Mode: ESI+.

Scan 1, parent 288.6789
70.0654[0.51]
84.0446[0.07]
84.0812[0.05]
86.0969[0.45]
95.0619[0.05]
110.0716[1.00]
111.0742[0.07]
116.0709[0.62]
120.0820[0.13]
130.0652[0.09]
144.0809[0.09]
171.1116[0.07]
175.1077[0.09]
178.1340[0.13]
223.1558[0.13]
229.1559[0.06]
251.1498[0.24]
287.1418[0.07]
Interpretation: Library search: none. No formula scored well. By mass alone: 86.0969 C5H12N+, 84.0446 C4H6NO+, 70.0654 C4H8N+. Possible markers: 86.0969 (leucine or isoleucine immonium), 70.0654 (proline immonium). Observed at 127 s.

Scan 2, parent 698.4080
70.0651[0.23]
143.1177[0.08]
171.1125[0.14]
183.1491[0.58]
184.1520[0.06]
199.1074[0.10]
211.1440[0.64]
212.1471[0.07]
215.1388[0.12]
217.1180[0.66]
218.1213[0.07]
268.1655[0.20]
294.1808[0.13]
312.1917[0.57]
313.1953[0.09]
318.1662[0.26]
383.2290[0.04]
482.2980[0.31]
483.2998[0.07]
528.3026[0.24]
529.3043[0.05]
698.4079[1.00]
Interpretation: Peaks explained: 482.2980 C23H40N5O6+, 312.1917 C15H26N3O4+, 217.1180 C9H17N2O4+, 211.1440 C11H19N2O2+. C32H56N7O10+; most likely C32H55N7O10 as [M+H]+. No structure assigned. Confidence 0.81. Observed at 221 s.

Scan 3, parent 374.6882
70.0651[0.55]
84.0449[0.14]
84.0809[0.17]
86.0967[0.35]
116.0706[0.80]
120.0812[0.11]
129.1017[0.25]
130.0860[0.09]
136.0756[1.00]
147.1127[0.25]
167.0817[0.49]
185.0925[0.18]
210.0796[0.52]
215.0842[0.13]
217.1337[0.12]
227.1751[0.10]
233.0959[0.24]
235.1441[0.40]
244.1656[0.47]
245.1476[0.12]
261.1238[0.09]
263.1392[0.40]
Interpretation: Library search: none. No formula scored well. By mass alone: 167.0817 C8H11N2O2+, 136.0756 C8H10NO+, 116.0706 C5H10NO2+, 86.0967 C5H12N+, 70.0651 C4H8N+. Possible markers: 136.0756 (tyrosine immonium), 86.0967 (leucine or isoleucine immonium), 70.0651 (proline immonium). Observed at 70 s.

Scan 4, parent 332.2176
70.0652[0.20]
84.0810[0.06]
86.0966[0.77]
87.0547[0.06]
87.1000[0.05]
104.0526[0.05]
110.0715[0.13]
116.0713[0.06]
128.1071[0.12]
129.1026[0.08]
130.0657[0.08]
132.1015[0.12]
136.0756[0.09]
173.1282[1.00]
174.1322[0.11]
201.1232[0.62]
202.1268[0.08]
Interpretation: Tentatively Ser-Ile-Leu, CCC(C)C(NC(=O)C(N)CO)C(=O)NC(CC(C)C)C(=O)O or a related isomer (C15H29N3O5, [M+H]+). Class: Carboxylic acids and derivatives. Confidence 0.51. Observed at 179 s.
Ranked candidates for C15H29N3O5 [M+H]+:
  Ser-Ile-Ile, CCC(C)C(NC(=O)C(NC(=O)C(N)CO)C(C)CC)C(=O)O, p=16%
  Ser-Ile-Leu, CCC(C)C(NC(=O)C(N)CO)C(=O)NC(CC(C)C)C(=O)O, p=10%
  Ser-Leu-Leu, CC(C)CC(NC(=O)C(CC(C)C)NC(=O)C(N)CO)C(=O)O, p=4%
  Ser-Leu-Ile, CCC(C)C(NC(=O)C(CC(C)C)NC(=O)C(N)CO)C(=O)O, p=4%
  none of these, p=66%

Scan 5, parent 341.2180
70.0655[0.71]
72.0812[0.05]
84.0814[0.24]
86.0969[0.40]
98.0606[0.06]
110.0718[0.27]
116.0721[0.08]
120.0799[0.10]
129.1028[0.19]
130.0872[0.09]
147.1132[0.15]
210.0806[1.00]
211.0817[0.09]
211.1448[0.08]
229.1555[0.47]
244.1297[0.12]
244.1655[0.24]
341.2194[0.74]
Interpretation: Fragments: 110.0718 C5H8N3+, 86.0969 C5H12N+, 84.0814 C5H10N+, 70.0655 C4H8N+. Composition C16H29N4O4+; not identified further. Confidence 1.00. Observed at 67 s.

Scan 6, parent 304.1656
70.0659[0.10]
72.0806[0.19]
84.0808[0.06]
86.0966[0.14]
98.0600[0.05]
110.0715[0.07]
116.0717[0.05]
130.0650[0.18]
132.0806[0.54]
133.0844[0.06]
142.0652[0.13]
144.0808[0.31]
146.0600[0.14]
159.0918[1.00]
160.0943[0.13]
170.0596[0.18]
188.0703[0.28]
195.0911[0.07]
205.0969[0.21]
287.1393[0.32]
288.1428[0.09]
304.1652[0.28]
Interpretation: Peaks explained: 159.0918 C10H11N2+, 132.0806 C9H10N+. Tentatively tryptophylvaline, CC(C)C(NC(=O)C(N)Cc1c[nH]c2ccccc12)C(=O)O or a related isomer (C16H21N3O3, [M+H]+). Class: Carboxylic acids and derivatives. Confidence 0.56. Observed at 119 s.
Ranked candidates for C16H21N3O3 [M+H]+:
  tryptophylvaline, CC(C)C(NC(=O)C(N)Cc1c[nH]c2ccccc12)C(=O)O, p=56%
  Val-trp, CC(C)C(N)C(=O)NC(Cc1c[nH]c2ccccc12)C(=O)O, p=11%
  none of these, p=33%

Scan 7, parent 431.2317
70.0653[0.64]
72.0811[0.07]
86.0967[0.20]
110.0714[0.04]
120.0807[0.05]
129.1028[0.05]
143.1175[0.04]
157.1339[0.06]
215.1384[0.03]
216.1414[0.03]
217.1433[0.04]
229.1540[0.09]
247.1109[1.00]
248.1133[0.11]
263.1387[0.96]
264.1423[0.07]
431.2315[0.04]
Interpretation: Peaks explained: 263.1387 C14H19N2O3+, 247.1109 C10H19N2O3S+, 70.0653 C4H8N+. Tentatively CSCCC(NC(=O)C1CCCN1C(=O)C(CC(C)C)NC(=O)C(C)N)C(=O)O or a related isomer (C19H34N4O5S, [M+H]+). Class: Polypeptides. Confidence 0.51. Observed at 224 s.
Ranked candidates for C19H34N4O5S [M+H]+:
  CCC(C)C(NC(=O)C(C)N)C(=O)N1CCCC1C(=O)NC(CCSC)C(=O)O, p=16%
  CSCCC(NC(=O)C1CCCN1C(=O)C(CC(C)C)NC(=O)C(C)N)C(=O)O, p=7%
  none of these, p=77%

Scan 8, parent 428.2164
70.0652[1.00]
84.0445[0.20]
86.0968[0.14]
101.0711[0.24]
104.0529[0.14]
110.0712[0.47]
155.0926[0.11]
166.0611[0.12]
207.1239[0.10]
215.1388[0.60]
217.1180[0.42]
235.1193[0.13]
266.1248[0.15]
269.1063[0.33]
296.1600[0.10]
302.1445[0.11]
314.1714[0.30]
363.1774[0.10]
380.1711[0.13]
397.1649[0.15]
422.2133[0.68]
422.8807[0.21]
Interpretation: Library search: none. No formula scored well. By mass alone: 110.0712 C5H8N3+, 101.0711 C4H9N2O+, 86.0968 C5H12N+, 84.0445 C4H6NO+, 70.0652 C4H8N+. Possible markers: 110.0712 (histidine immonium), 84.0445 (glutamate or glutamine fragment), 70.0652 (proline immonium). Observed at 175 s.

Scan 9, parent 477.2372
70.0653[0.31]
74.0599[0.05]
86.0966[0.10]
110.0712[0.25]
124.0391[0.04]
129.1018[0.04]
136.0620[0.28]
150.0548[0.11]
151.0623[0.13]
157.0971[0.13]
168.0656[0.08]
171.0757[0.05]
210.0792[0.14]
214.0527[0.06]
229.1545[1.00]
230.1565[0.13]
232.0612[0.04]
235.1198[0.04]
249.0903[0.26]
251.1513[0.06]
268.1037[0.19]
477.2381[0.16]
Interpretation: Assigned ions: 210.0792 C7H16NO4S+, 157.0971 C7H13N2O2+, 151.0623 C6H7N4O+, 150.0548 C8H8NO2+, 110.0712 C5H8N3+, 70.0653 C4H8N+. C20H37N4O7S+; most likely C20H36N4O7S as [M+H]+. No structure assigned. Confidence 0.75. Observed at 73 s.

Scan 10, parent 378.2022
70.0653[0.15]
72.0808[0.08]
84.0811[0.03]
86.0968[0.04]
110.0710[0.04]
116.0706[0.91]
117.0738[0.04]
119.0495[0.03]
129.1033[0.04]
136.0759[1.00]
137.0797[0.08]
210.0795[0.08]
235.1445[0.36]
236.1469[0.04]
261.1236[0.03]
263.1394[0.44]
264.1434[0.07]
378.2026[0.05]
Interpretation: Peaks explained: 136.0759 C8H10NO+, 116.0706 C5H10NO2+. Tentatively Tyr-Val-Pro, CC(C)C(NC(=O)C(N)Cc1ccc(O)cc1)C(=O)N1CCCC1C(=O)O or a related isomer (C19H27N3O5, [M+H]+). Class: Carboxylic acids and derivatives. Confidence 0.52. Observed at 68 s.
Ranked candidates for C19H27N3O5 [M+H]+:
  Val-Tyr-Pro, CC(C)C(N)C(=O)NC(Cc1ccc(O)cc1)C(=O)N1CCCC1C(=O)O, p=27%
  Tyr-Val-Pro, CC(C)C(NC(=O)C(N)Cc1ccc(O)cc1)C(=O)N1CCCC1C(=O)O, p=20%
  none of these, p=53%

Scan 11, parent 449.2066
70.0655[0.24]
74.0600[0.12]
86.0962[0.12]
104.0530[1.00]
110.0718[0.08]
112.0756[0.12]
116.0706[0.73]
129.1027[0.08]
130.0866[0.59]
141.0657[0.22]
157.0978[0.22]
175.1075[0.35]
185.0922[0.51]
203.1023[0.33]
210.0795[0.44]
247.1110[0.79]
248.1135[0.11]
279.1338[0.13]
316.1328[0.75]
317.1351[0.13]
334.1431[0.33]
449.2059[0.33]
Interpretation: Fragment formulas: 316.1328 C13H22N3O4S+, 247.1110 C10H19N2O3S+, 185.0922 C8H13N2O3+, 130.0866 C6H12NO2+, 116.0706 C5H10NO2+, 104.0530 C4H10NS+. Tentatively CSCCC(NC(=O)C(NC(=O)C(N)C(C)O)C(C)O)C(=O)N1CCCC1C(=O)O or a related isomer (C18H32N4O7S, [M+H]+). Class: Carboxylic acids and derivatives. Confidence 0.53. Observed at 74 s.
Ranked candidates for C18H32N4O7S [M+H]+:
  CSCCC(NC(=O)C(NC(=O)C(N)C(C)O)C(C)O)C(=O)N1CCCC1C(=O)O, p=53%
  none of these, p=47%

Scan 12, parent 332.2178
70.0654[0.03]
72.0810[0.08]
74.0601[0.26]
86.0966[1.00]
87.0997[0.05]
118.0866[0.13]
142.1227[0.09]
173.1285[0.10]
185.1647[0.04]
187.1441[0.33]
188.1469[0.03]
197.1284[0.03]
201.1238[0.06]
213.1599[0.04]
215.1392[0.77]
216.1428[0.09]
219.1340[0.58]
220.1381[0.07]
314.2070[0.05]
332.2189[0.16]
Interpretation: Assigned ions: 215.1392 C10H19N2O3+, 86.0966 C5H12N+. Tentatively Ile-Thr-Val, CCC(C)C(N)C(=O)NC(C(=O)NC(C(=O)O)C(C)C)C(C)O or a related isomer (C15H29N3O5, [M+H]+). Class: Polypeptides. Confidence 0.52. Observed at 127 s.
Ranked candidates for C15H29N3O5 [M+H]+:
  Ile-Thr-Val, CCC(C)C(N)C(=O)NC(C(=O)NC(C(=O)O)C(C)C)C(C)O, p=41%
  Leu-Thr-Val, CC(C)CC(N)C(=O)NC(C(=O)NC(C(=O)O)C(C)C)C(C)O, p=7%
  none of these, p=52%

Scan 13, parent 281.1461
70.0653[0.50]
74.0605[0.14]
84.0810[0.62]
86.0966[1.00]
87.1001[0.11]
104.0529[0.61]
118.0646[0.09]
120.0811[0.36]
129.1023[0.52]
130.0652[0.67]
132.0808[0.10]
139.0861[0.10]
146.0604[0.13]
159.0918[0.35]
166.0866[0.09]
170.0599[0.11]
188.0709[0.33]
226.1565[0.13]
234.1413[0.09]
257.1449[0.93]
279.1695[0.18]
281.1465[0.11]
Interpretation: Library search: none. No formula scored well. By mass alone: 129.1023 C6H13N2O+, 86.0966 C5H12N+, 84.0810 C5H10N+, 74.0605 C3H8NO+, 70.0653 C4H8N+. Possible markers: 86.0966 (leucine or isoleucine immonium), 84.0810 (lysine or pipecolate immonium), 70.0653 (proline immonium). Observed at 179 s.

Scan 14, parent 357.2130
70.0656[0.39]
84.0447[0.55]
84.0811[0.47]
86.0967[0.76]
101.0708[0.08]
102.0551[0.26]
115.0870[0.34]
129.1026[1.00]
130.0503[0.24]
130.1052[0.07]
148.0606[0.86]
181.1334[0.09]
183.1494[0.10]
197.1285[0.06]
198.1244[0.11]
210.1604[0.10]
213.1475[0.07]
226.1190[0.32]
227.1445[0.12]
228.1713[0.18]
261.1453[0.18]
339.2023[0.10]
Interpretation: Fragments: 148.0606 C5H10NO4+, 129.1026 C6H13N2O+, 86.0967 C5H12N+, 84.0447 C4H6NO+. C16H29N4O5+; most likely C16H28N4O5 as [M+H]+. No structure assigned. Confidence 0.85. Observed at 145 s.

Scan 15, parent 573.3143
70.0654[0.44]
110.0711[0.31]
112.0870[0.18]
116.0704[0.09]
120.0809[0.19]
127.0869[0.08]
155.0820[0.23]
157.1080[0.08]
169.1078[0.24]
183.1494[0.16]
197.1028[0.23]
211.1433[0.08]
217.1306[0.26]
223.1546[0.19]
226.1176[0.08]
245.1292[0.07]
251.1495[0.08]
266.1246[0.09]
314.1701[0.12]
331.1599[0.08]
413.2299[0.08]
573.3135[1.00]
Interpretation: Main product ions: 169.1078 C7H13N4O+, 155.0820 C7H11N2O2+, 110.0711 C5H8N3+, 70.0654 C4H8N+. Tentatively NC(N)=NCCCC(N)C(=O)NCC(=O)N1CCCC1C(=O)NC(Cc1ccccc1)C(=O)N1CCCC1C(=O)O or a related isomer (C27H40N8O6, [M+H]+). Class: Polypeptides. Confidence 0.52. Observed at 168 s.

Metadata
Acquired on: impact II
Sample metadata: extract: ethyl acetate (100%); material: LB culture medium; run type: medium control; medium: LB
